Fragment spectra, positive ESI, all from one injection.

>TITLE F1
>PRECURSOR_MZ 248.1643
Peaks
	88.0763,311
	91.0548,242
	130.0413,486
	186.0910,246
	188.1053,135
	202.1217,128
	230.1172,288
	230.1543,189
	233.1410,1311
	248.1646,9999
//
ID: Likely formula C15H21NO2 ([M+H]+, ion C15H22NO2+). Estimated probability 0.76. tR 3.0 min.
Annotated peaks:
248.1646: C15H22NO2+ (precursor)
233.1410: C14H19NO2+•
230.1543: C15H20NO+
186.0910: C12H12NO+
130.0413: C9H6O+•
91.0548: C7H7+
88.0763: C4H10NO+

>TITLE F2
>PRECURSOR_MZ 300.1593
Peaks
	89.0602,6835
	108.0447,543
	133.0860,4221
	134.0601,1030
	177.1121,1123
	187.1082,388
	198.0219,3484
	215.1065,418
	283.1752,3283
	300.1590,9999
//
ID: [M+H]+ of C18H21NO3, probably Codeine, COc1ccc2c3c1OC1C(O)C=CC4C(C2)N(C)CCC341. Estimated probability 0.72. tR 3.0 min.
Annotated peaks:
300.1590: C18H22NO3+ (precursor)
215.1065: C14H15O2+
134.0601: C8H8NO+
108.0447: C6H6NO+
Ranked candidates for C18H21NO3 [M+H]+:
Codeine, COc1ccc2c3c1OC1C(O)C=CC4C(C2)N(C)CCC341: 0.72
Pseudocodeine, COc1ccc2c3c1OC1C=CC(O)C4C(C2)N(C)CCC314: 0.05
none of these: 0.23

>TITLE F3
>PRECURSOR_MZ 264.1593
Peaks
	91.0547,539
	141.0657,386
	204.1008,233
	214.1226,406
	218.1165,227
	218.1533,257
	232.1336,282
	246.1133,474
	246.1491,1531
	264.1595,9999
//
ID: Likely formula C15H21NO3 ([M+H]+, ion C15H22NO3+). Estimated probability 0.89. tR 3.0 min.
Annotated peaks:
264.1595: C15H22NO3+ (precursor)
246.1491: C15H20NO2+
232.1336: C14H18NO2+
218.1533: C14H20NO+
214.1226: C14H16NO+
91.0547: C7H7+

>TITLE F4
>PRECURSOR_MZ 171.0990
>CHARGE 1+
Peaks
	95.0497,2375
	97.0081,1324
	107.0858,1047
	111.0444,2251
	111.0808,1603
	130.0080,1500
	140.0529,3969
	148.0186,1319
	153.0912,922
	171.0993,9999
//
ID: By mass alone: 111.0444 C6H7O2+, 95.0497 C6H7O+. tR 3.0 min.

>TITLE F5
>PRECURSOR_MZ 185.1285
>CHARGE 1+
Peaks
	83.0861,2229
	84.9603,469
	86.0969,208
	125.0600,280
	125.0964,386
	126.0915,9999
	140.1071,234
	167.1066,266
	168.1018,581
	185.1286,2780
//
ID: Likely formula C9H16N2O2 ([M+H]+, ion C9H17N2O2+). Estimated probability 0.77. tR 3.1 min.
Annotated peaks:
185.1286: C9H17N2O2+ (precursor)
168.1018: C9H14NO2+
126.0915: C7H12NO+
83.0861: C6H11+

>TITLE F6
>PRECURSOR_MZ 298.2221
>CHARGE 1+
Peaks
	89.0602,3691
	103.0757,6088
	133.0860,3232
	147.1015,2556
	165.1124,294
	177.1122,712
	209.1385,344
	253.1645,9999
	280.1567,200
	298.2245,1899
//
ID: Likely formula C13H28O6 ([M+NH4]+, ion C13H32NO6+). Estimated probability 0.88. tR 3.2 min.
Annotated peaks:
298.2245: C13H32NO6+ (precursor)
253.1645: C11H25O6+
147.1015: C7H15O3+
103.0757: C5H11O2+
89.0602: C4H9O2+

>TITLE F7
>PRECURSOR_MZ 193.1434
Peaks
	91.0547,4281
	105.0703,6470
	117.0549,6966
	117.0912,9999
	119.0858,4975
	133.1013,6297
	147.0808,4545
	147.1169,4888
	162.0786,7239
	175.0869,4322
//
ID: Ion formula C9H21O4+; adduct and structure open. A better scan would help confirm this. tR 3.2 min.

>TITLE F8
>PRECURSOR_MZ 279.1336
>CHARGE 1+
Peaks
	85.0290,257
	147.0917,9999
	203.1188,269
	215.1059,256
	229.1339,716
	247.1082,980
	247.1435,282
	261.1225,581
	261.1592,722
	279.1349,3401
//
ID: [M+H]+ of C14H18N2O4, probably alpha-ribazole, Cc1cc2ncn(C3OC(CO)C(O)C3O)c2cc1C. Estimated probability 0.78. tR 3.2 min.
Annotated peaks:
279.1349: C14H19N2O4+ (precursor)
247.1082: C13H15N2O3+
147.0917: C9H11N2+ from *n1cnc2cc(C)c(C)cc21
Ranked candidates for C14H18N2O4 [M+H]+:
alpha-ribazole, Cc1cc2ncn(C3OC(CO)C(O)C3O)c2cc1C: 0.78
none of these: 0.22

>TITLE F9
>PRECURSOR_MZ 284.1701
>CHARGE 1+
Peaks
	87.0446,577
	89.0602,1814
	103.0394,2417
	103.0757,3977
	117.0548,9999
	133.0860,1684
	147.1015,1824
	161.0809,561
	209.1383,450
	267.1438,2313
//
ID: [M+NH4]+ of C11H22O7; best candidate, uncertain: COC(=O)COCCOCCOCCOCCO. Estimated probability 0.67. tR 3.2 min.
Annotated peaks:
267.1438: C11H23O7+
209.1383: C9H21O5+
147.1015: C7H15O3+
117.0548: C5H9O3+
103.0757: C5H11O2+
103.0394: C4H7O3+
89.0602: C4H9O2+
87.0446: C4H7O2+
Ranked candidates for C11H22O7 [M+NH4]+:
COC(=O)COCCOCCOCCOCCO: 0.67
none of these: 0.33

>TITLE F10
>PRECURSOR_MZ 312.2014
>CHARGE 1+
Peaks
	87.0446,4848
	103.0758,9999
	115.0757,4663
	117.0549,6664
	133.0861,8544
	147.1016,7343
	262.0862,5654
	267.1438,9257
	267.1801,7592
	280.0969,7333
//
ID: Likely formula C13H26O7 ([M+NH4]+, ion C13H30NO7+). Estimated probability 0.73. tR 3.3 min.
Annotated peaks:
267.1801: C12H27O6+
267.1438: C11H23O7+
147.1016: C7H15O3+
117.0549: C5H9O3+
115.0757: C6H11O2+
103.0758: C5H11O2+
87.0446: C4H7O2+
Ranked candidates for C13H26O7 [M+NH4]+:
COCCOCCOCCOCCOCCC(=O)OC: 0.47
CCOC(=O)COCCOCCOCCOCCOC: 0.04
none of these: 0.49

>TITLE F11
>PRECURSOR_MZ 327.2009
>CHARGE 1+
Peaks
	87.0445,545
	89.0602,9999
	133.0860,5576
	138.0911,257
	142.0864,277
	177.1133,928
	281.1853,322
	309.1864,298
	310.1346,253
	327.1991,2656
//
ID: [M+H]+ of C14H30O8; a weak lead is heptaethylene glycol, OCCOCCOCCOCCOCCOCCOCCO or something close to it. Estimated probability 0.68. tR 3.3 min.
Annotated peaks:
327.1991: C14H31O8+ (precursor)
177.1133: C8H17O4+
89.0602: C4H9O2+
87.0445: C4H7O2+
Ranked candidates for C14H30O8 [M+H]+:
heptaethylene glycol, OCCOCCOCCOCCOCCOCCOCCO: 0.13
none of these: 0.87

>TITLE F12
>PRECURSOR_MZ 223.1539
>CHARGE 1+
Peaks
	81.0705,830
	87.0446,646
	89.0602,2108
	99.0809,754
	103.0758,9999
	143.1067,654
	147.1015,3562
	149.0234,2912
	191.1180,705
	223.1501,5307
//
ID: Candidate ion formulas, none certain: C10H23O5+ (score 0.92, explains 59%). The first would be C10H22O5 as [M+H]+. Under C10H23O5+: fragment formulas: 147.1015 C7H15O3+, 143.1067 C8H15O2+, 103.0758 C5H11O2+, 99.0809 C6H11O+, 89.0602 C4H9O2+, 87.0446 C4H7O2+, 81.0705 C6H9+. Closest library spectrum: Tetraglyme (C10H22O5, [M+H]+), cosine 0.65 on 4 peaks; too weak to name it. tR 3.3 min.

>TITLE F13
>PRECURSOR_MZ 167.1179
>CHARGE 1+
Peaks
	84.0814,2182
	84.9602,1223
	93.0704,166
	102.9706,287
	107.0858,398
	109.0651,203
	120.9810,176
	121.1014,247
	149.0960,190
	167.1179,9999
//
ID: Likely formula C9H14N2O ([M+H]+, ion C9H15N2O+). Estimated probability 0.86. tR 3.4 min.
Annotated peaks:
167.1179: C9H15N2O+ (precursor)
109.0651: C7H9O+
107.0858: C8H11+
93.0704: C7H9+
84.0814: C5H10N+

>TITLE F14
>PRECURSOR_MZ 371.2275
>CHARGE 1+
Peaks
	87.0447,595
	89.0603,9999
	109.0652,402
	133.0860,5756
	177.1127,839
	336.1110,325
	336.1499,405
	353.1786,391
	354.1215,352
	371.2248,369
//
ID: [M+H]+ of C16H34O9; best candidate, uncertain: Octaethylene glycol, OCCOCCOCCOCCOCCOCCOCCOCCO. Estimated probability 0.62. tR 3.6 min.
Annotated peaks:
371.2248: C16H35O9+ (precursor)
177.1127: C8H17O4+
109.0652: C7H9O+
89.0603: C4H9O2+
87.0447: C4H7O2+
Ranked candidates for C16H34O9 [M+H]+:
Octaethylene glycol, OCCOCCOCCOCCOCCOCCOCCOCCO: 0.62
none of these: 0.38

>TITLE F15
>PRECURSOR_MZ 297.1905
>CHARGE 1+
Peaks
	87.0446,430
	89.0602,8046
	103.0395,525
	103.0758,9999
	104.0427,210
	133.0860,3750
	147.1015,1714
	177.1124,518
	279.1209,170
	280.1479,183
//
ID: [M+H]+ of C13H28O7, probably hexaethylene glycol monomethyl ether, COCCOCCOCCOCCOCCOCCO. Estimated probability 0.76. tR 3.6 min.
Annotated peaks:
177.1124: C8H17O4+
147.1015: C7H15O3+ from *CCOCCOCCOC
103.0758: C5H11O2+ from *CCOCCOC
103.0395: C4H7O3+
89.0602: C4H9O2+
87.0446: C4H7O2+
Ranked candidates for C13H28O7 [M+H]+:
hexaethylene glycol monomethyl ether, COCCOCCOCCOCCOCCOCCO: 0.76
none of these: 0.24

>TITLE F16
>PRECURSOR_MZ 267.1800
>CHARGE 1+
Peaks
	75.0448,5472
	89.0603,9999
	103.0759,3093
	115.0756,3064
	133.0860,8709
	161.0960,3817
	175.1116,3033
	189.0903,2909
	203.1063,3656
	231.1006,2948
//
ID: By mass alone: 103.0759 C5H11O2+. tR 3.6 min.

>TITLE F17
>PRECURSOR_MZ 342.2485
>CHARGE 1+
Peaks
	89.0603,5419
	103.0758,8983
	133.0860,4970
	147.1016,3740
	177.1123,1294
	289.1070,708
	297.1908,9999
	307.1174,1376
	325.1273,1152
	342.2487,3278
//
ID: Reads as magnesium adduct ion (MgC17H36NO4+). Estimated probability 0.56. tR 3.6 min.

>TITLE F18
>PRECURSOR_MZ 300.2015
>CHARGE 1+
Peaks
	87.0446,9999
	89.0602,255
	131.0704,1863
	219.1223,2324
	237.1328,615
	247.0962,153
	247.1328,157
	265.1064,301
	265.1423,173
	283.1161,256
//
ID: [M+NH4]+ of C12H26O7; a weak lead is Hexaethylene glycol, OCCOCCOCCOCCOCCOCCO or something close to it. Estimated probability 0.61. tR 3.6 min.
Annotated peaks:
237.1328: C10H21O6+
219.1223: C10H19O5+
131.0704: C6H11O3+
87.0446: C4H7O2+
Ranked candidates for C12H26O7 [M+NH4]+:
Hexaethylene glycol, OCCOCCOCCOCCOCCOCCO: 0.37
none of these: 0.63

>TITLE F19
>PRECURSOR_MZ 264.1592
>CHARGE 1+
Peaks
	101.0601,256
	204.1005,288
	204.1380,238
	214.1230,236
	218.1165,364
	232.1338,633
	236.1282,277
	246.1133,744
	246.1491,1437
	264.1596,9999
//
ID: Likely formula C15H21NO3 ([M+H]+, ion C15H22NO3+). Estimated probability 0.88. tR 3.6 min.
Annotated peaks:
264.1596: C15H22NO3+ (precursor)
246.1491: C15H20NO2+
236.1282: C13H18NO3+
232.1338: C14H18NO2+
214.1230: C14H16NO+
204.1380: C13H18NO+
101.0601: C5H9O2+

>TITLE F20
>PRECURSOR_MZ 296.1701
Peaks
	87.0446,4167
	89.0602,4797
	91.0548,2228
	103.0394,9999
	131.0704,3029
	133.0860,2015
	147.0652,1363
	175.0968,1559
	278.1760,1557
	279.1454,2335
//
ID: [M+NH4]+ of C12H22O7; best candidate, uncertain: 1,4,7,10,13,16-hexaoxacyclooctadecan-2-one, O=C1COCCOCCOCCOCCOCCO1. Estimated probability 0.63. tR 3.6 min.
Annotated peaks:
175.0968: C8H15O4+
147.0652: C6H11O4+
131.0704: C6H11O3+
103.0394: C4H7O3+
91.0548: C7H7+
89.0602: C4H9O2+
87.0446: C4H7O2+
Ranked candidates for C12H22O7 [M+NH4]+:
1,4,7,10,13,16-hexaoxacyclooctadecan-2-one, O=C1COCCOCCOCCOCCOCCO1: 0.63
none of these: 0.37

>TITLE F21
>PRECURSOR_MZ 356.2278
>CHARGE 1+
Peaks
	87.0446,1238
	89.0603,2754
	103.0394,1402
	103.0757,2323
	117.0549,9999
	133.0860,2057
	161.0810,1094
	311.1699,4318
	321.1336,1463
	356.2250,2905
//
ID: Likely formula C15H30O8 ([M+NH4]+, ion C15H34NO8+). Estimated probability 0.82. tR 3.7 min.
Annotated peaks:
356.2250: C15H34NO8+ (precursor)
311.1699: C13H27O8+
161.0810: C7H13O4+
117.0549: C5H9O3+
103.0757: C5H11O2+
103.0394: C4H7O3+
89.0603: C4H9O2+
87.0446: C4H7O2+
Ranked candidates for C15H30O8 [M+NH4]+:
COCCOCCOCCOCCOCCOCCC(=O)OC: 0.29
none of these: 0.71

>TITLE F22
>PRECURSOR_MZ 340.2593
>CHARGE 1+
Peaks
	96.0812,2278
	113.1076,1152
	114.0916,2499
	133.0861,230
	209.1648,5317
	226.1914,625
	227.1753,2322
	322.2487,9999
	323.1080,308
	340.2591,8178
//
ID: [M+H]+ of C18H33N3O3, probably O=C1CCCCCNC(=O)CCCCCNC(=O)CCCCCN1. Estimated probability 0.75. tR 3.7 min.
Annotated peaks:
340.2591: C18H34N3O3+ (precursor)
322.2487: C18H32N3O2+
227.1753: C12H23N2O2+
226.1914: C12H24N3O+
209.1648: C12H21N2O+
114.0916: C6H12NO+
113.1076: C6H13N2+
96.0812: C6H10N+
Ranked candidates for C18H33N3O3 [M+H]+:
O=C1CCCCCNC(=O)CCCCCNC(=O)CCCCCN1: 0.75
none of these: 0.25

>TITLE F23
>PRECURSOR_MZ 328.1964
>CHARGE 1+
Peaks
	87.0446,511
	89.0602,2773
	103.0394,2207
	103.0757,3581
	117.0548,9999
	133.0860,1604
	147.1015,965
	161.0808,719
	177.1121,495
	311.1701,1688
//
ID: [M+NH4]+ of C13H26O8, probably COC(=O)COCCOCCOCCOCCOCCO. Estimated probability 0.71. tR 3.7 min.
Annotated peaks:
311.1701: C13H27O8+
177.1121: C8H17O4+ from *CCOCCOCCOCCO
161.0808: C7H13O4+
147.1015: C7H15O3+
117.0548: C5H9O3+
103.0757: C5H11O2+
103.0394: C4H7O3+
89.0602: C4H9O2+ from *CCOCCO
87.0446: C4H7O2+
Ranked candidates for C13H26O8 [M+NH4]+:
COC(=O)COCCOCCOCCOCCOCCO: 0.71
none of these: 0.29

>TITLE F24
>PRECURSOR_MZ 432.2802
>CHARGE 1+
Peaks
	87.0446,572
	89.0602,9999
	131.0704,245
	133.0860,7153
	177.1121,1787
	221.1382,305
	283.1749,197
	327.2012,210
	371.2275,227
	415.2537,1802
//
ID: [M+NH4]+ of C18H38O10, probably Nonaethylene glycol, OCCOCCOCCOCCOCCOCCOCCOCCOCCO. Estimated probability 0.88. tR 3.8 min.
Annotated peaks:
415.2537: C18H39O10+
177.1121: C8H17O4+ from *CCOCCOCCOCCO
89.0602: C4H9O2+ from *CCOCCO
87.0446: C4H7O2+
Ranked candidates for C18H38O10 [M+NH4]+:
Nonaethylene glycol, OCCOCCOCCOCCOCCOCCOCCOCCOCCO: 0.88
none of these: 0.12

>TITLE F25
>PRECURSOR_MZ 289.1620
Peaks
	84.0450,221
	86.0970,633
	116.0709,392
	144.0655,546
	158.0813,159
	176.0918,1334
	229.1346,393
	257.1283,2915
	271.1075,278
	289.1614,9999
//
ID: Tentative composition C10H21N6O4+. A better scan would help confirm this. tR 3.8 min.

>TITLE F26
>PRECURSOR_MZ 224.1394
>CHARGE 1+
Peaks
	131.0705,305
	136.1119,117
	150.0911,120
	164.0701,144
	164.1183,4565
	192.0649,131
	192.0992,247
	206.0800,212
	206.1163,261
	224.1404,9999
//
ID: Precursor loses C2H4O2 to 164.1183. By mass alone: 164.1183 C9H14N3+. Candidate ion formulas, none certain: C11H18N3O2+ (score 0.19, explains 38%). tR 3.8 min.

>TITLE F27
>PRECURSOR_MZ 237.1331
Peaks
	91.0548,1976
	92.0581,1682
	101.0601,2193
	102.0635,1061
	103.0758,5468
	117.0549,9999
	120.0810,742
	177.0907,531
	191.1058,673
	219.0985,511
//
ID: Likely formula C10H20O6 ([M+H]+, ion C10H21O6+). Estimated probability 0.90. tR 3.8 min.
Annotated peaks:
117.0549: C5H9O3+
103.0758: C5H11O2+
101.0601: C5H9O2+
91.0548: C7H7+
Ranked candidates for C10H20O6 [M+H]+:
methyl 2-[2-[2-(2-methoxyethoxy)ethoxy]ethoxy]acetate, COCCOCCOCCOCC(=O)OC: 0.39
2-[2-(2-methoxyethoxy)ethoxy]ethyl 2-methoxyacetate, COCCOCCOCCOC(=O)COC: 0.24
none of these: 0.37

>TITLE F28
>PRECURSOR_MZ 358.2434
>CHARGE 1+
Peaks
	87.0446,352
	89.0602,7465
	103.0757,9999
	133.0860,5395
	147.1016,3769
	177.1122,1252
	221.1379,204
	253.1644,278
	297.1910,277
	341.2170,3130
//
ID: [M+NH4]+ of C15H32O8, probably COCCOCCOCCOCCOCCOCCOCCO. Likely class: Organooxygen compounds. Estimated probability 0.76. tR 3.9 min.
Annotated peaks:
341.2170: C15H33O8+
177.1122: C8H17O4+
147.1016: C7H15O3+ from *CCOCCOCCOC
103.0757: C5H11O2+ from *CCOCCOC
89.0602: C4H9O2+
Ranked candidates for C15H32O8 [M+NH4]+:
COCCOCCOCCOCCOCCOCCOCCO: 0.76
none of these: 0.24

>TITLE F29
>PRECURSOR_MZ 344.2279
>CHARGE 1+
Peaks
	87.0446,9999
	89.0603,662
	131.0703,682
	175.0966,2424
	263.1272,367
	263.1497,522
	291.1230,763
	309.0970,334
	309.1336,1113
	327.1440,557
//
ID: [M+NH4]+ of C14H30O8; best candidate, uncertain: heptaethylene glycol, OCCOCCOCCOCCOCCOCCOCCO. Estimated probability 0.56. tR 3.9 min.
Annotated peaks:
263.1497: C12H23O6+
175.0966: C8H15O4+
131.0703: C6H11O3+
89.0603: C4H9O2+
87.0446: C4H7O2+
Ranked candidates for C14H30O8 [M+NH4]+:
heptaethylene glycol, OCCOCCOCCOCCOCCOCCOCCO: 0.56
none of these: 0.44

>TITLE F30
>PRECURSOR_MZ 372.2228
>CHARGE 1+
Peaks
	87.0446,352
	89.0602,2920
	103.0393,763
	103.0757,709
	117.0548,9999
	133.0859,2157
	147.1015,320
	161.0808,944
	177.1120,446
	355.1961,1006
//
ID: [M+NH4]+ of C15H30O9, probably COC(=O)COCCOCCOCCOCCOCCOCCO. Likely class: Carboxylic acids and derivatives. Estimated probability 0.73. tR 4.0 min.
Annotated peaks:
355.1961: C15H31O9+
177.1120: C8H17O4+ from *CCOCCOCCOCCO
161.0808: C7H13O4+
117.0548: C5H9O3+
103.0757: C5H11O2+
103.0393: C4H7O3+
89.0602: C4H9O2+ from *CCOCCO
Ranked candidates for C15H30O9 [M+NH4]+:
COC(=O)COCCOCCOCCOCCOCCOCCO: 0.73
O=C(O)CCOCCOCCOCCOCCOCCOCCO: 0.05
none of these: 0.22

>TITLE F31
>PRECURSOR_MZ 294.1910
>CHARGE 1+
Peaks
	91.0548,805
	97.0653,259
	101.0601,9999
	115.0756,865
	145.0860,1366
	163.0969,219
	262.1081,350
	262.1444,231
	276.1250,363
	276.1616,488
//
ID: Likely formula C13H24O6 ([M+NH4]+, ion C13H28NO6+). Estimated probability 0.74. tR 4.0 min.
Annotated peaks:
115.0756: C6H11O2+
101.0601: C5H9O2+
91.0548: C7H7+

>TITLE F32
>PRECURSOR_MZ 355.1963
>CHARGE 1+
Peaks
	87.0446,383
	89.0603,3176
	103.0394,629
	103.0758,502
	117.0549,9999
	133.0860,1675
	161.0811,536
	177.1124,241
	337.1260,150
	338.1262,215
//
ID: [M+H]+ of C15H30O9; best candidate, uncertain: COC(=O)COCCOCCOCCOCCOCCOCCO. Estimated probability 0.62. tR 4.0 min.
Annotated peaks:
161.0811: C7H13O4+
117.0549: C5H9O3+
103.0758: C5H11O2+
103.0394: C4H7O3+
89.0603: C4H9O2+
Ranked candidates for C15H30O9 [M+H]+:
COC(=O)COCCOCCOCCOCCOCCOCCO: 0.62
none of these: 0.38

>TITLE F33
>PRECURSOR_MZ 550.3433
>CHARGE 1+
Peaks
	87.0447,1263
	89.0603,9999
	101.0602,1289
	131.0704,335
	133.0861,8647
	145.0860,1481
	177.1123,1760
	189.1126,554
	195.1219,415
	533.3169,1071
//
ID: [M+NH4]+ of C23H48O13; a weak lead is OCCOCCOCCOCC(COCCOCCO)(COCCOCCO)COCCOCCO or something close to it. Estimated probability 0.52. tR 4.1 min.
Annotated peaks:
533.3169: C23H49O13+
195.1219: C8H19O5+
189.1126: C9H17O4+
177.1123: C8H17O4+
101.0602: C5H9O2+
89.0603: C4H9O2+
87.0447: C4H7O2+

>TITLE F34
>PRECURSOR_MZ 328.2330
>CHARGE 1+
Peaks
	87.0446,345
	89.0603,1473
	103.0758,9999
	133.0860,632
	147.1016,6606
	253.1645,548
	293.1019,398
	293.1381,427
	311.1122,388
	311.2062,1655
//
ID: [M+NH4]+ of C14H30O7; a weak lead is COCCOCCOCCOCCOCCOCCOC or something close to it. Estimated probability 0.51. tR 4.1 min.
Annotated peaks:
311.2062: C14H31O7+
253.1645: C11H25O6+
147.1016: C7H15O3+
103.0758: C5H11O2+
89.0603: C4H9O2+
Ranked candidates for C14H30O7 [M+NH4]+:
COCCOCCOCCOCCOCCOCCOC: 0.32
COCCOCCOCCOCCCOCCOCCO: 0.06
OCCOCCOCCCOCCCOCCOCCO: 0.05
none of these: 0.57

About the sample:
Source given for the study: environmental samples
Acquired on: Q Exactive
Preparation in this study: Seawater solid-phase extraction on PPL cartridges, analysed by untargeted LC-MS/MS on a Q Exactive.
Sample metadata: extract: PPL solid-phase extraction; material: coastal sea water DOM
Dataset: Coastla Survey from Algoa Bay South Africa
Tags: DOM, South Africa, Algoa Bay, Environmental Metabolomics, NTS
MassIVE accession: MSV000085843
